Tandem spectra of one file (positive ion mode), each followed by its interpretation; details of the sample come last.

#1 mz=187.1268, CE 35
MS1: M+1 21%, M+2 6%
peak_mz = 187.126, rel_int = 0.53, ann = C9H19N2S+ (precursor)
peak_mz = 123.162, rel_int = 0.09
peak_mz = 119.960, rel_int = 0.08
peak_mz = 105.049, rel_int = 0.10, ann = C3H9N2S+ loss of C6H10
peak_mz = 88.022, rel_int = 1.00, ann = C3H6NS+ loss of C6H13N
peak_mz = 83.087, rel_int = 0.25, ann = C6H11+
Interpretation: Ion formula probably C9H19N2S+. Eluted at 1614 s.
Possible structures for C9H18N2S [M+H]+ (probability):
3-cyclohexyl-1,1-dimethylthiourea, CN(C)C(=S)NC1CCCCC1: 0.10
CSCC(N)=NC1CCCCC1 (in silico): 0.09
3-butyl-2,3,6,7-tetrahydro-1,4-thiazepin-5-amine, CCCCC1CSCCC(N)=N1: 0.05
1-cyclohexyl-3-ethylthiourea, CCNC(=S)NC1CCCCC1: 0.04
none of these: 0.72

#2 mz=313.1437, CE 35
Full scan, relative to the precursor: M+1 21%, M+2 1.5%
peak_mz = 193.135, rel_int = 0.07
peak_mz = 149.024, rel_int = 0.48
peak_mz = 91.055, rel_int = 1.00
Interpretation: Fragments with one fitting formula: 91.055 C7H7+. Possible markers: 91.055 (benzyl or tropylium). Formula candidates: C14H22ClN4O2+ 0.08. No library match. Eluted at 1604 s.

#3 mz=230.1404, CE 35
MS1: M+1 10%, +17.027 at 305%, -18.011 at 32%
peak_mz = 230.141, rel_int = 1.00, ann = C12H16N5+ (precursor)
peak_mz = 217.874, rel_int = 0.02
peak_mz = 173.123, rel_int = 0.02
peak_mz = 172.075, rel_int = 0.02, ann = C9H8N4+•
peak_mz = 150.157, rel_int = 0.02
peak_mz = 149.083, rel_int = 0.03, ann = C7H9N4+ loss of C5H7N
peak_mz = 148.087, rel_int = 0.07, ann = C8H10N3+ loss of C4H6N2
peak_mz = 124.088, rel_int = 0.08, ann = C6H10N3+
peak_mz = 121.043, rel_int = 0.02
peak_mz = 85.886, rel_int = 0.02
Interpretation: Composition C12H16N5+; not identified further. This scan alone may not settle the call. Eluted at 1614 s.

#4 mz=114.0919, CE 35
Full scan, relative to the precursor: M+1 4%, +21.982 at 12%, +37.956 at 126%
peak_mz = 88.077, rel_int = 0.85, ann = C4H10NO+ loss of C2H2
peak_mz = 70.066, rel_int = 1.00, ann = C4H8N+ loss of C2H4O
peak_mz = 60.362, rel_int = 0.26
peak_mz = 57.787, rel_int = 0.28
Interpretation: C6H12NO+; most likely C6H11NO as [M+H]+. No structure assigned. Eluted at 1600 s.
Possible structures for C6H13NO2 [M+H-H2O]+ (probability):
4-(2-Hydroxyethyl)morpholine, OCCN1CCOCC1: 0.16
none of these: 0.84

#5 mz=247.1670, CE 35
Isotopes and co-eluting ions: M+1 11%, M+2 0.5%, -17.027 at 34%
peak_mz = 165.114, rel_int = 0.04, ann = C8H13N4+ loss of C4H6N2
peak_mz = 148.087, rel_int = 0.05, ann = C8H10N3+ loss of C4H9N3
peak_mz = 124.087, rel_int = 1.00, ann = C6H10N3+
Interpretation: Ion formula probably C12H19N6+. Eluted at 1604 s.

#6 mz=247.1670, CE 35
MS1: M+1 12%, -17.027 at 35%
peak_mz = 165.114, rel_int = 0.05, ann = C8H13N4+ loss of C4H6N2
peak_mz = 148.087, rel_int = 0.06, ann = C8H10N3+ loss of C4H9N3
peak_mz = 124.088, rel_int = 1.00, ann = C6H10N3+
Interpretation: Ion formula probably C12H19N6+. Eluted at 1579 s.

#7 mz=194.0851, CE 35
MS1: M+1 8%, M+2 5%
peak_mz = 194.085, rel_int = 1.00, ann = C7H16NO3S+ (precursor)
peak_mz = 148.113, rel_int = 0.04
peak_mz = 147.081, rel_int = 0.53
peak_mz = 141.022, rel_int = 0.05
peak_mz = 123.012, rel_int = 0.23, ann = C3H7O3S+ loss of C4H9N
peak_mz = 93.088, rel_int = 0.02
peak_mz = 91.055, rel_int = 0.04, ann = C7H7+
peak_mz = 72.082, rel_int = 0.45, ann = C4H10N+
peak_mz = 71.074, rel_int = 0.03
Interpretation: C7H16NO3S+; most likely C7H17NO4S as [M+H-H2O]+. No structure assigned. This scan alone may not settle the call. Eluted at 1582 s.
Possible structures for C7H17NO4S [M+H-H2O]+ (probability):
3-[2-hydroxypropyl(methyl)amino]propane-1-sulfonic acid, CC(O)CN(C)CCCS(=O)(=O)O: 0.32
none of these: 0.68

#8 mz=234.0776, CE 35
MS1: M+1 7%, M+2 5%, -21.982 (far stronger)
peak_mz = 234.077, rel_int = 0.37, ann = C7H17NNaO4S+ (precursor)
peak_mz = 217.109, rel_int = 0.14
peak_mz = 173.082, rel_int = 0.20
peak_mz = 163.005, rel_int = 0.06, ann = C3H8NaO4S+ loss of C4H9N
peak_mz = 155.071, rel_int = 0.07
peak_mz = 144.994, rel_int = 1.00, ann = C3H6NaO3S+ loss of C4H11NO
peak_mz = 112.075, rel_int = 0.13, ann = C4H11NNaO+
peak_mz = 111.045, rel_int = 0.06, ann = C6H7O2+
Interpretation: Tentatively C[N+](C)(CCO)CCCS(=O)(=O)[O-] (C7H17NO4S, [M+Na]+). Eluted at 1568 s.
Possible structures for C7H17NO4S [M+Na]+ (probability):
C[N+](C)(CCO)CCCS(=O)(=O)[O-]: 0.59
none of these: 0.41

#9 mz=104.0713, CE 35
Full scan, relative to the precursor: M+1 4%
peak_mz = 104.071, rel_int = 0.88, ann = C4H10NO2+ (precursor)
peak_mz = 94.045, rel_int = 0.06
peak_mz = 86.061, rel_int = 1.00, ann = C4H8NO+ loss of H2O
peak_mz = 74.954, rel_int = 0.07
peak_mz = 71.039, rel_int = 0.06
peak_mz = 67.073, rel_int = 0.06
peak_mz = 57.035, rel_int = 0.23, ann = C3H5O+ loss of CH5NO
Interpretation: Ion formula probably C4H10NO2+. Eluted at 1593 s.

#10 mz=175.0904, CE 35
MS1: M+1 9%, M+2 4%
peak_mz = 175.091, rel_int = 0.08, ann = C7H15N2OS+ (precursor)
peak_mz = 130.033, rel_int = 1.00, ann = C5H8NOS+ loss of C2H7N
peak_mz = 88.022, rel_int = 0.84, ann = C3H6NS+ loss of C4H9NO
peak_mz = 86.007, rel_int = 0.09, ann = C3H4NS+ loss of C4H11NO
Interpretation: Tentatively N,N-dimethylmorpholine-4-carbothioamide, CN(C)C(=S)N1CCOCC1 (C7H14N2OS, [M+H]+). Eluted at 1586 s.
Possible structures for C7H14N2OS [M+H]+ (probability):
N,N-dimethylmorpholine-4-carbothioamide, CN(C)C(=S)N1CCOCC1: 0.59
none of these: 0.41

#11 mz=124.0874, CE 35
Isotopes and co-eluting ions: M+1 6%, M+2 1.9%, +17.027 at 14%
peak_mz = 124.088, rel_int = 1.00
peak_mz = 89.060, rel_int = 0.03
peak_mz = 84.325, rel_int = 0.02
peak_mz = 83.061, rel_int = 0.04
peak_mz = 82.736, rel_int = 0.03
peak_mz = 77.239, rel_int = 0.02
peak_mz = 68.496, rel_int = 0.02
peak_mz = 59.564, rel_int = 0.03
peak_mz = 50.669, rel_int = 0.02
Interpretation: Composition C6H10N3+; not identified further. This scan alone may not settle the call. Eluted at 1586 s.

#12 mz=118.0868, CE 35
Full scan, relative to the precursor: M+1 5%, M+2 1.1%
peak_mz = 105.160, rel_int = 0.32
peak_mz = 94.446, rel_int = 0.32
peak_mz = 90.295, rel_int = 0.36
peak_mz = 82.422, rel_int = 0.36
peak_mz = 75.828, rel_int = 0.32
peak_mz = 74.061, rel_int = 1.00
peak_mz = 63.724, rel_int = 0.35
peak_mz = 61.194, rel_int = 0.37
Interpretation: Composition C5H12NO2+; not identified further. This scan alone may not settle the call. Some main peaks are unassigned, so the spectrum may be mixed. Eluted at 1600 s.

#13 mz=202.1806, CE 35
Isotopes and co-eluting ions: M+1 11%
peak_mz = 202.181, rel_int = 1.00, ann = C11H24NO2+ (precursor)
peak_mz = 111.029, rel_int = 0.03
peak_mz = 107.086, rel_int = 0.03, ann = C8H11+ loss of C3H13NO2
peak_mz = 102.092, rel_int = 0.37, ann = C5H12NO+
peak_mz = 78.018, rel_int = 0.02
peak_mz = 62.061, rel_int = 0.07, ann = C2H8NO+
peak_mz = 51.930, rel_int = 0.02
Interpretation: Likely 4-Hydroxy-1-(2-hydroxyethyl)-2,2,6,6-tetramethylpiperidine, CC1(C)CC(O)CC(C)(C)N1CCO (C11H23NO2, [M+H]+). Eluted at 1596 s.
Possible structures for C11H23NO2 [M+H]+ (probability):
4-Hydroxy-1-(2-hydroxyethyl)-2,2,6,6-tetramethylpiperidine, CC1(C)CC(O)CC(C)(C)N1CCO: 0.75
none of these: 0.25

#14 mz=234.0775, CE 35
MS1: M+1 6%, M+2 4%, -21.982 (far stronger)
peak_mz = 234.077, rel_int = 0.28, ann = C7H17NNaO4S+ (precursor)
peak_mz = 217.109, rel_int = 0.11
peak_mz = 173.083, rel_int = 0.09
peak_mz = 163.005, rel_int = 0.05, ann = C3H8NaO4S+ loss of C4H9N
peak_mz = 155.071, rel_int = 0.12
peak_mz = 144.994, rel_int = 1.00, ann = C3H6NaO3S+ loss of C4H11NO
peak_mz = 112.075, rel_int = 0.11, ann = C4H11NNaO+
peak_mz = 111.045, rel_int = 0.04, ann = C6H7O2+
Interpretation: Tentatively C[N+](C)(CCO)CCCS(=O)(=O)[O-] (C7H17NO4S, [M+Na]+). Eluted at 1593 s.
Possible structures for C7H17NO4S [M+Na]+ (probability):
C[N+](C)(CCO)CCCS(=O)(=O)[O-]: 0.59
none of these: 0.41

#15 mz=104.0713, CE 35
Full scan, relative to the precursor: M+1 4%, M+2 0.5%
peak_mz = 104.071, rel_int = 1.00, ann = C4H10NO2+ (precursor)
peak_mz = 86.061, rel_int = 0.90, ann = C4H8NO+ loss of H2O
peak_mz = 58.066, rel_int = 0.08, ann = C3H8N+ loss of CH2O2
peak_mz = 57.034, rel_int = 0.12, ann = C3H5O+ loss of CH5NO
peak_mz = 50.922, rel_int = 0.04
Interpretation: Tentatively 3-aminoisobutanoic acid, CC(CN)C(=O)O (C4H9NO2, [M+H]+). Eluted at 1568 s.
Possible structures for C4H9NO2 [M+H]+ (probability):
3-aminoisobutanoic acid, CC(CN)C(=O)O: 0.62
none of these: 0.38

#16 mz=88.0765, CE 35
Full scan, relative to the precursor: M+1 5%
peak_mz = 88.077, rel_int = 1.00, ann = C4H10NO+ (precursor)
peak_mz = 70.066, rel_int = 0.21, ann = C4H8N+ loss of H2O
peak_mz = 65.952, rel_int = 0.02
Interpretation: Ion formula probably C4H10NO+. Possibly formed in the source. Eluted at 1597 s.

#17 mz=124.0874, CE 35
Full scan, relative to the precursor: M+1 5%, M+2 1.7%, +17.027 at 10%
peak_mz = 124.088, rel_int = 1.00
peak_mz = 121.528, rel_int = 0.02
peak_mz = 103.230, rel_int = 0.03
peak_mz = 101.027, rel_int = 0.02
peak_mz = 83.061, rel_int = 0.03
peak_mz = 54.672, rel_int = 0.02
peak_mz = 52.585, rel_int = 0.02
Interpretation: Composition C6H10N3+; not identified further. This scan alone may not settle the call. Eluted at 1611 s.

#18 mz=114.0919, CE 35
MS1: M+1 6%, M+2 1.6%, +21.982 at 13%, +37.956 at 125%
peak_mz = 107.833, rel_int = 0.34
peak_mz = 94.347, rel_int = 0.29
peak_mz = 88.077, rel_int = 0.72, ann = C4H10NO+ loss of C2H2
peak_mz = 70.066, rel_int = 1.00, ann = C4H8N+ loss of C2H4O
peak_mz = 62.708, rel_int = 0.28
peak_mz = 55.466, rel_int = 0.25
Interpretation: C6H12NO+; most likely C6H11NO as [M+H]+. No structure assigned. Eluted at 1575 s.
Possible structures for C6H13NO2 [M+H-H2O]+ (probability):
4-(2-Hydroxyethyl)morpholine, OCCN1CCOCC1: 0.16
none of these: 0.84

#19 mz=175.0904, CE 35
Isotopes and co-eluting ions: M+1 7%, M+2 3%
peak_mz = 130.033, rel_int = 1.00, ann = C5H8NOS+ loss of C2H7N
peak_mz = 88.022, rel_int = 0.78, ann = C3H6NS+ loss of C4H9NO
peak_mz = 86.007, rel_int = 0.04, ann = C3H4NS+ loss of C4H11NO
Interpretation: Tentatively N,N-dimethylmorpholine-4-carbothioamide, CN(C)C(=S)N1CCOCC1 (C7H14N2OS, [M+H]+). Eluted at 1611 s.
Possible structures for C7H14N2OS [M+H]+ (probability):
N,N-dimethylmorpholine-4-carbothioamide, CN(C)C(=S)N1CCOCC1: 0.59
none of these: 0.41

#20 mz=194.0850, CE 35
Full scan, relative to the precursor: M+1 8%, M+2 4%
peak_mz = 194.085, rel_int = 1.00, ann = C7H16NO3S+ (precursor)
peak_mz = 182.168, rel_int = 0.03
peak_mz = 147.081, rel_int = 0.61
peak_mz = 141.022, rel_int = 0.04
peak_mz = 135.117, rel_int = 0.05
peak_mz = 135.045, rel_int = 0.04
peak_mz = 123.012, rel_int = 0.27, ann = C3H7O3S+ loss of C4H9N
peak_mz = 91.055, rel_int = 0.03, ann = C7H7+
peak_mz = 74.932, rel_int = 0.03
peak_mz = 72.082, rel_int = 0.54, ann = C4H10N+
Interpretation: C7H16NO3S+; most likely C7H17NO4S as [M+H-H2O]+. No structure assigned. This scan alone may not settle the call. Eluted at 1607 s.
Possible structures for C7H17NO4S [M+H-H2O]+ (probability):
3-[2-hydroxypropyl(methyl)amino]propane-1-sulfonic acid, CC(O)CN(C)CCCS(=O)(=O)O: 0.32
none of these: 0.68

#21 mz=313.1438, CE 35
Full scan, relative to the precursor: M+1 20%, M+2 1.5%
peak_mz = 193.134, rel_int = 0.10
peak_mz = 149.024, rel_int = 0.50, ann = C8H5O3+
peak_mz = 91.055, rel_int = 1.00, ann = C7H7+
Interpretation: [M+H]+ of C19H20O4; probably Benzyl butyl phthalate, CCCCOC(=O)c1ccccc1C(=O)OCc1ccccc1 or a near isomer. Eluted at 1579 s.
Possible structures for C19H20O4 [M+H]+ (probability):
Benzyl butyl phthalate, CCCCOC(=O)c1ccccc1C(=O)OCc1ccccc1: 0.86
none of these: 0.14

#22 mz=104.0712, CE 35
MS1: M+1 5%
peak_mz = 104.071, rel_int = 0.92, ann = C4H10NO2+ (precursor)
peak_mz = 86.061, rel_int = 1.00, ann = C4H8NO+ loss of H2O
peak_mz = 75.045, rel_int = 0.09, ann = C3H7O2+ loss of CH3N
peak_mz = 58.066, rel_int = 0.12, ann = C3H8N+ loss of CH2O2
peak_mz = 57.035, rel_int = 0.21, ann = C3H5O+ loss of CH5NO
Interpretation: Tentatively 3-aminoisobutanoic acid, CC(CN)C(=O)O (C4H9NO2, [M+H]+). Eluted at 1618 s.
Possible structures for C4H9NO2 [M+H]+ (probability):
3-aminoisobutanoic acid, CC(CN)C(=O)O: 0.62
none of these: 0.38

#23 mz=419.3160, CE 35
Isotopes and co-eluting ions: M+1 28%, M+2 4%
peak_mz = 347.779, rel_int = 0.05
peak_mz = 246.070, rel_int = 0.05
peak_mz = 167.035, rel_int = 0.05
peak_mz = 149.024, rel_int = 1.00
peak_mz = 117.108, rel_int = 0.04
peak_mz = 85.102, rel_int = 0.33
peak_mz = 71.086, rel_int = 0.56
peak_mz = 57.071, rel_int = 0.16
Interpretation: Formula candidates: C26H43O4+ 0.90. Assuming C26H43O4+: peaks explained: 167.035 C8H7O4+, 149.024 C8H5O3+, 85.102 C6H13+, 71.086 C5H11+, 57.071 C4H9+. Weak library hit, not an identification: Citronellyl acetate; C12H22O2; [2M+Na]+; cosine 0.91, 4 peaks. Eluted at 1582 s.

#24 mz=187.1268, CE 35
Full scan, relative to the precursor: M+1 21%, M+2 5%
peak_mz = 187.127, rel_int = 0.76, ann = C9H19N2S+ (precursor)
peak_mz = 156.149, rel_int = 0.12
peak_mz = 141.092, rel_int = 0.13
peak_mz = 108.010, rel_int = 0.11
peak_mz = 88.022, rel_int = 1.00, ann = C3H6NS+ loss of C6H13N
peak_mz = 83.086, rel_int = 0.24, ann = C6H11+
Interpretation: C9H19N2S+; most likely C9H18N2S as [M+H]+. No structure assigned. Eluted at 1590 s.
Possible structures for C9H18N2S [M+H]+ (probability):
3-cyclohexyl-1,1-dimethylthiourea, CN(C)C(=S)NC1CCCCC1: 0.11
3-butyl-2,3,6,7-tetrahydro-1,4-thiazepin-5-amine, CCCCC1CSCCC(N)=N1: 0.04
none of these: 0.85

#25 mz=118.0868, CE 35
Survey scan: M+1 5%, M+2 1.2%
peak_mz = 89.652, rel_int = 0.22
peak_mz = 89.445, rel_int = 0.25
peak_mz = 74.061, rel_int = 1.00, ann = C3H8NO+ loss of C2H4O
peak_mz = 73.898, rel_int = 0.23
peak_mz = 64.274, rel_int = 0.27
Interpretation: Composition C5H12NO2+; not identified further. This scan alone may not settle the call. Eluted at 1576 s.

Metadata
Source: Mus musculus
Acquired on: Thermo Q Exactive Orbitrap
Material: fetal heart
Health: diabetic pregnancy (hyperglycemic)
Time: embryonic day 10
Treatment: 13C-glucose infusion of dam for 3 hours
Genotype: Akita diabetic dam
Title: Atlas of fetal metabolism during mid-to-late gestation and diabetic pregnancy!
